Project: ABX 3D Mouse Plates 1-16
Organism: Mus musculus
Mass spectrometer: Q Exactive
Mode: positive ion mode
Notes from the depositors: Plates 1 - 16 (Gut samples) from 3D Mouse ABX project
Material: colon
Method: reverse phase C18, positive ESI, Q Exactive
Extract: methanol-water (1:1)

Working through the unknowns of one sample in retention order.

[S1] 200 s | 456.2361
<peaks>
57.8915	5
60.0447	6 C2H6NO+
60.0812	9 C3H10N+
70.0654	23 C4H8N+
72.0809	8 C4H10N+
74.0602	5 C3H8NO+
84.0809	12 C5H10N+
86.0965	39 C5H12N+
104.1072	70 C5H14NO+
120.0818	5 C8H10N+
129.1022	28
184.0737	100 C5H15NO4P+
190.9342	6
406.7365	5
419.6703	6
456.2369	22 precursor
</peaks>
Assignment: Tentatively the lipid LPC 11:1;O2 (C19H38NO9P, [M+H]+). Confidence 0.86.

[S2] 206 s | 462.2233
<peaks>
70.0654	31 C4H8N+
72.0811	12 C4H10N+
84.0807	10 C5H10N+
86.0968	50 C5H12N+
104.1070	100 C5H14NO+
120.0808	16 C8H10N+
129.1014	10
146.9818	32 C2H5NaO4P+
248.1448	7 C18H18N+
279.1560	32 C14H24NaO4+ (C5H14NO4P lost)
279.2675	7 C17H36NaO+ (C2H2NO7P lost)
293.9438	8
297.8134	7
356.1523	6
403.1500	76 C16H29NaO8P+ (C3H9N lost)
</peaks>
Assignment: Probably PC 11:0, C19H38NO8P, as [M+Na]+. Confidence 0.72.

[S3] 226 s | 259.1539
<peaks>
55.0547	9 C4H7+
57.0339	5 C3H5O+
67.0547	5 C5H7+ (C8H16O5 lost)
69.0340	5 C4H5O+ (C9H18O4 lost)
81.0701	4 C6H9+ (C7H14O5 lost)
83.0858	10 C6H11+ (C7H12O5 lost)
93.0698	6 C7H9+ (C6H14O5 lost)
97.1012	67 C7H13+ (C6H10O5 lost)
107.0856	25 C8H11+ (C5H12O5 lost)
125.0962	100 C8H13O+ (C5H10O4 lost)
135.0809	6 C9H11O+ (C4H12O4 lost)
140.0685	9
141.0715	18
153.0911	16 C9H13O2+ (C4H10O3 lost)
157.1233	7 C9H17O2+ (C4H6O3 lost)
189.1125	32 C9H17O4+ (C4H6O lost)
203.1274	35 C10H19O4+ (C3H4O lost)
212.9523	7
215.9015	5
253.8835	7
259.1526	35 precursor
</peaks>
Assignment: Ion C13H23O5+, likely [M+H]+ of C13H22O5; structure open. Confidence 0.85.
Candidates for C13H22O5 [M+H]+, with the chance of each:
- 0.05 COC(=O)CCCCCCCC(=O)OCC1CO1 (in silico)
- 0.04 9-[(3-methyloxiran-2-yl)methoxy]-9-oxononanoic acid, CC1OC1COC(=O)CCCCCCCC(=O)O
- 0.03 10-(oxiran-2-ylmethoxy)-10-oxodecanoic acid, O=C(O)CCCCCCCCC(=O)OCC1CO1
- 0.88 none of these

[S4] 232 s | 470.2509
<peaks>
60.0811	3
70.0651	3
82.0564	2
84.9393	2
86.0965	26 C5H12N+
104.1070	97 C5H14NO+
124.9997	5 C2H6O4P+
129.1023	4
184.0734	100 C5H15NO4P+
222.0079	2
229.9395	3
419.6551	3
426.3123	3
433.2687	3
470.2519	11 precursor
</peaks>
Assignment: Tentatively the lipid LPC 12:1;O2 (C20H40NO9P, [M+H]+). Confidence 0.55.

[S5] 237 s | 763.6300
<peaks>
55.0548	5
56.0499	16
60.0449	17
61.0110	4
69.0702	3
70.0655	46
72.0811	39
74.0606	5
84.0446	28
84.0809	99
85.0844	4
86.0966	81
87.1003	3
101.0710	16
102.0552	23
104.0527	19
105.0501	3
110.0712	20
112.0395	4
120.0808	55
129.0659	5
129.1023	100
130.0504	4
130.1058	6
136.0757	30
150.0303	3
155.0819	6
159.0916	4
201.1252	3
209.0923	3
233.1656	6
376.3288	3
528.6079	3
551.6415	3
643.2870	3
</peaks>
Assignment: Small ions: 155.0819 C7H11N2O2+, 136.0757 C8H10NO+, 129.1023 C6H13N2O+, 129.0659 C5H9N2O2+, 120.0808 C8H10N+, 110.0712 C5H8N3+, 102.0552 C4H8NO2+, 101.0710 C4H9N2O+, 86.0966 C5H12N+, 84.0809 C5H10N+, 84.0446 C4H6NO+, 72.0811 C4H10N+, 70.0655 C4H8N+, 60.0449 C2H6NO+, 56.0499 C3H6N+, 55.0548 C4H7+. Commonly read as 136.0757 (tyrosine immonium), 120.0808 (phenylalanine immonium), 110.0712 (histidine immonium), though other structures fit.

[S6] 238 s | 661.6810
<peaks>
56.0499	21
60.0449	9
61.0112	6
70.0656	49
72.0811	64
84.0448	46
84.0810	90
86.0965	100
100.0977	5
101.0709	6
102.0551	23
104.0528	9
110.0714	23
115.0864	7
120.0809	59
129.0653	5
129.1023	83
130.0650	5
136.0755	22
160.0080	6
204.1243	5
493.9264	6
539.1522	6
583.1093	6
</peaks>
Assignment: Small ions: 130.0650 C9H8N+, 129.1023 C6H13N2O+, 129.0653 C5H9N2O2+, 120.0809 C8H10N+, 115.0864 C5H11N2O+, 110.0714 C5H8N3+, 102.0551 C4H8NO2+, 101.0709 C4H9N2O+, 86.0965 C5H12N+, 84.0810 C5H10N+, 84.0448 C4H6NO+, 72.0811 C4H10N+, 70.0656 C4H8N+, 60.0449 C2H6NO+, 56.0499 C3H6N+. Commonly read as 120.0809 (phenylalanine immonium), 110.0714 (histidine immonium), 86.0965 (leucine or isoleucine immonium), though other structures fit.

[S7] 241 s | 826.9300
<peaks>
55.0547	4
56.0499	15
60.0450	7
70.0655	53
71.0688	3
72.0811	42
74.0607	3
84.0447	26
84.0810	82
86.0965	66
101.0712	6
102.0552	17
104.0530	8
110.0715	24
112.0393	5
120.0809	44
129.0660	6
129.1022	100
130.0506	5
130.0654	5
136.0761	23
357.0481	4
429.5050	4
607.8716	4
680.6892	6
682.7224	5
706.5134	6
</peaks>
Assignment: Small ions: 136.0761 C8H10NO+, 129.1022 C6H13N2O+, 129.0660 C5H9N2O2+, 120.0809 C8H10N+, 110.0715 C5H8N3+, 102.0552 C4H8NO2+, 101.0712 C4H9N2O+, 86.0965 C5H12N+, 84.0810 C5H10N+, 84.0447 C4H6NO+, 72.0811 C4H10N+, 70.0655 C4H8N+, 60.0450 C2H6NO+, 56.0499 C3H6N+. Commonly read as 136.0761 (tyrosine immonium), 120.0809 (phenylalanine immonium), 110.0715 (histidine immonium), though other structures fit.

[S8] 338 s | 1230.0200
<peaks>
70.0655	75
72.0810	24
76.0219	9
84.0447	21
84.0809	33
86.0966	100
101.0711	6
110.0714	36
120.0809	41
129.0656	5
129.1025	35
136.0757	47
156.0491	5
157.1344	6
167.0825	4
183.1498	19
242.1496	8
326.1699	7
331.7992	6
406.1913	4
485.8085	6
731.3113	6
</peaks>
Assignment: Small ions: 157.1344 C8H17N2O+, 136.0757 C8H10NO+, 129.1025 C6H13N2O+, 129.0656 C5H9N2O2+, 120.0809 C8H10N+, 110.0714 C5H8N3+, 101.0711 C4H9N2O+, 86.0966 C5H12N+, 84.0809 C5H10N+, 84.0447 C4H6NO+, 72.0810 C4H10N+, 70.0655 C4H8N+. Commonly read as 136.0757 (tyrosine immonium), 120.0809 (phenylalanine immonium), 110.0714 (histidine immonium), though other structures fit.

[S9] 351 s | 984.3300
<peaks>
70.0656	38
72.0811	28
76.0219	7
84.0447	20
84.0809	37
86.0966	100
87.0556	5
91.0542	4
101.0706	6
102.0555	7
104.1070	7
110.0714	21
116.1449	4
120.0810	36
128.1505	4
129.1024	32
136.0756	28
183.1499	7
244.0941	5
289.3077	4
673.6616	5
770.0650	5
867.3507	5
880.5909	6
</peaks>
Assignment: Small ions: 129.1024 C6H13N2O+, 120.0810 C8H10N+, 110.0714 C5H8N3+, 104.1070 C5H14NO+, 102.0555 C4H8NO2+, 101.0706 C4H9N2O+, 86.0966 C5H12N+, 84.0809 C5H10N+, 84.0447 C4H6NO+, 72.0811 C4H10N+, 70.0656 C4H8N+. Commonly read as 120.0810 (phenylalanine immonium), 110.0714 (histidine immonium), 86.0966 (leucine or isoleucine immonium), though other structures fit.

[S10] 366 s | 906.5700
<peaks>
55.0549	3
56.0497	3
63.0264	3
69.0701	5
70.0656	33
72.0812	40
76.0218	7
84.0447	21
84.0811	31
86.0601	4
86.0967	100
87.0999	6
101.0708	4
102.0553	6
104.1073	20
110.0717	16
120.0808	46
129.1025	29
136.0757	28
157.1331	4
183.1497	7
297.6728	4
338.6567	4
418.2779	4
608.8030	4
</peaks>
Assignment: Small ions: 136.0757 C8H10NO+, 129.1025 C6H13N2O+, 120.0808 C8H10N+, 104.1073 C5H14NO+, 102.0553 C4H8NO2+, 86.0967 C5H12N+, 84.0811 C5H10N+, 84.0447 C4H6NO+, 72.0812 C4H10N+, 70.0656 C4H8N+, 69.0701 C5H9+. Commonly read as 136.0757 (tyrosine immonium), 120.0808 (phenylalanine immonium), 104.1073 (choline), though other structures fit.

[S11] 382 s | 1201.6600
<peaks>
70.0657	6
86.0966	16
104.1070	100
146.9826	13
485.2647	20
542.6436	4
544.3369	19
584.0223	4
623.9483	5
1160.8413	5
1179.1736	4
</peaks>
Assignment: Small ions: 104.1070 C5H14NO+, 86.0966 C5H12N+, 70.0657 C4H8N+. Commonly read as 104.1070 (choline), 86.0966 (leucine or isoleucine immonium), though other structures fit.

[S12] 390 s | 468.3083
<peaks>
57.0339	6 C3H5O+
57.0704	40 C4H9+
62.0604	22 C2H8NO+
67.0547	8 C5H7+
69.0703	5 C5H9+
71.0858	36 C5H11+
76.1005	3
81.0702	16 C6H9+
83.0858	15 C6H11+
85.1013	25 C6H13+
86.0968	6 C5H12N+
95.0857	23 C7H11+
97.1012	7 C7H13+
98.9844	27 H4O4P+
104.1070	60 C5H14NO+
109.1015	14 C8H13+
123.1170	5 C9H15+
136.9996	3
155.0105	83 C3H8O5P+
184.0737	56 C5H15NO4P+
193.0258	4
214.8772	3
239.2377	4
296.2953	6 C19H38NO+ (C3H9O6P lost)
313.2733	100 C19H37O3+ (C3H10NO4P lost)
314.2768	44
327.2896	89 C20H39O3+ (C2H8NO4P lost)
328.2377	3
328.2953	7
441.3113	3
449.2668	8
450.2872	4
468.3146	4 precursor
</peaks>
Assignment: Ion formula C22H47NO7P+; adduct and structure open. Likely class: Glycerophospholipids. A better scan would help confirm this. Confidence 0.96.

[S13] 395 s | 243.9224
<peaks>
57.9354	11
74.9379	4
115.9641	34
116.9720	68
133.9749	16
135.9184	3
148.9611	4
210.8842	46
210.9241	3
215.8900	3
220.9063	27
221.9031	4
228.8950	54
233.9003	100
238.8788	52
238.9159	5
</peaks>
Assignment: Likely inorganic or metal-containing ion. Confidence 0.80.

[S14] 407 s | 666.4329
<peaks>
83.9610	2
86.0966	13 C5H12N+
104.1072	11 C5H14NO+
125.0001	5 C2H6O4P+
184.0734	100 C5H15NO4P+
</peaks>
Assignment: Tentatively the lipid PC 25:1;O2 (C33H64NO10P, [M+H]+). Confidence 0.69.

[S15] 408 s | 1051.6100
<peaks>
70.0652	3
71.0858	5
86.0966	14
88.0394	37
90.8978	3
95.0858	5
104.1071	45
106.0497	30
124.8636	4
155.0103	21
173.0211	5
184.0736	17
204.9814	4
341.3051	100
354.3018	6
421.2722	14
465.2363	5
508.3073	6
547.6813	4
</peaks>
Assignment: Small ions: 106.0497 C3H8NO3+, 104.1071 C5H14NO+, 95.0858 C7H11+, 88.0394 C3H6NO2+, 86.0966 C5H12N+. Commonly read as 104.1071 (choline), though other structures fit.

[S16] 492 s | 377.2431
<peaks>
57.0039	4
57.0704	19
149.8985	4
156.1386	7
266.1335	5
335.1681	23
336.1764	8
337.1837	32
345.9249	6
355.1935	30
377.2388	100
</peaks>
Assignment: Small ions: 156.1386 C9H18NO+, 57.0704 C4H9+.

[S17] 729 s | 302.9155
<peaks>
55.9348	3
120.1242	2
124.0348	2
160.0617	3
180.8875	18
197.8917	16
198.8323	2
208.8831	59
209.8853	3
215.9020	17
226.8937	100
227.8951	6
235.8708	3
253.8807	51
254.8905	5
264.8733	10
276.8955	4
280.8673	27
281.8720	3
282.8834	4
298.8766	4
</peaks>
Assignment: Likely inorganic or metal-containing ion. Confidence 0.80.

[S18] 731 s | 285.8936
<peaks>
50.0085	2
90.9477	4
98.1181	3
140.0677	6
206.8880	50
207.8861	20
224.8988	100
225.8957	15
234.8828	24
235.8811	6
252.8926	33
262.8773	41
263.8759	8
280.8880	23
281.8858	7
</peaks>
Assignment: Likely inorganic or metal-containing ion. Confidence 0.80.
